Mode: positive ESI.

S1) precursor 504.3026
72.081:5% C4H10N+, 74.061:3%, 86.096:30% C5H12N+, 100.074:5%, 120.064:12%, 127.086:3%, 145.097:20% C6H13N2O2+, 171.114:8%, 173.092:36% C7H13N2O3+, 174.097:5%, 185.090:10% C6H11N5O2+•, 185.166:100%, 186.168:10%, 203.104:11% C11H13N3O+•, 213.088:4% C9H13N2O4+, 213.159:63% C11H21N2O2+, 214.162:9%, 221.112:21% C8H17N2O5+, 222.117:4%, 231.099:8%, 256.128:19% C11H18N3O4+, 274.139:22% C11H20N3O5+, 284.195:13%, 285.200:4%, 292.151:6%, 373.208:3%, 486.294:4%
Result: C22H42N5O8+; most likely C22H41N5O8 as [M+H]+. No structure assigned. Likely class: Carboxylic acids and derivatives. Retention 2.4 min.

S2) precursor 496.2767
116.071:14% C5H10NO2+, 127.085:12%, 155.082:100% C7H11N2O2+, 156.083:8%, 215.138:7% C10H19N2O3+, 226.157:9%, 227.164:4% C13H23O3+, 254.150:48% C12H20N3O3+, 255.154:7%, 299.138:5%, 369.214:15%, 370.222:4%
Result: Tentative composition C23H38N5O7+. Another ion of the same compound would help confirm this. Retention 2.5 min.

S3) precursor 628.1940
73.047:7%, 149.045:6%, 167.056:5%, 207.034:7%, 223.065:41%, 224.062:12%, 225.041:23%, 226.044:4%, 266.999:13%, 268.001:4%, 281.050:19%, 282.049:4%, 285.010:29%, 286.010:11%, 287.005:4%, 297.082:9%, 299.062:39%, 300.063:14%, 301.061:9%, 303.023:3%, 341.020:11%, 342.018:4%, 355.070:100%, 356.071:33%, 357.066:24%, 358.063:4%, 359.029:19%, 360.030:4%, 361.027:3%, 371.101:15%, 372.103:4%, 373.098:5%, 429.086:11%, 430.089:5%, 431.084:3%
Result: By mass alone: 167.056 C6H7N4O2+, 149.045 C5H9O5+. Retention 9.0 min.

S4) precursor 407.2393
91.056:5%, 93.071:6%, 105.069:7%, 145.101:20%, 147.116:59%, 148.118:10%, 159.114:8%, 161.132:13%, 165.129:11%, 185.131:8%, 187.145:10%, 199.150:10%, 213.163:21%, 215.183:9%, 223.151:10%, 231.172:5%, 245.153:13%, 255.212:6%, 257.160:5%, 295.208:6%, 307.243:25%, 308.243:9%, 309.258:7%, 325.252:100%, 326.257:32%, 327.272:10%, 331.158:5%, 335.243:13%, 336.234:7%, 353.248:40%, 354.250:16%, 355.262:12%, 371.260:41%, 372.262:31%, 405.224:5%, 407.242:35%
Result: By mass alone: 161.132 C12H17+, 145.101 C11H13+. Retention 5.8 min.

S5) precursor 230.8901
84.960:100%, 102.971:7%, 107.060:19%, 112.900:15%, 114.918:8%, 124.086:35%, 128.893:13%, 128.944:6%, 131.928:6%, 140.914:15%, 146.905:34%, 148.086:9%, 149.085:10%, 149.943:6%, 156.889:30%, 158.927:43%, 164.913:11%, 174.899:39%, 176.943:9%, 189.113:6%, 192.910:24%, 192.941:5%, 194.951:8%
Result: Likely inorganic or metal-containing ion. Retention 12.4 min.

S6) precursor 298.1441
105.070:40% C8H9+, 109.105:5%, 118.069:5%, 119.086:6% C9H11+, 120.080:100% C8H10N+, 140.920:13%, 147.118:6%, 166.089:6%, 171.034:5%, 187.147:10%
Result: C18H20NO3+; most likely C18H19NO3 as [M+H]+. No structure assigned. Retention 5.0 min.

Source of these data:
Species: Acinonyx jubatus
Instrument: maXis
Preparation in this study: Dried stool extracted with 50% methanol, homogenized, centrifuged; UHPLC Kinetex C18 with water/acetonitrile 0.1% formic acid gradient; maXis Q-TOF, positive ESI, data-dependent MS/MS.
Health: healthy
Time: day 5 of diet change
Material: feces
Title: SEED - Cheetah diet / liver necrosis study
Keywords: cheetah, liver, diet, food, fecal
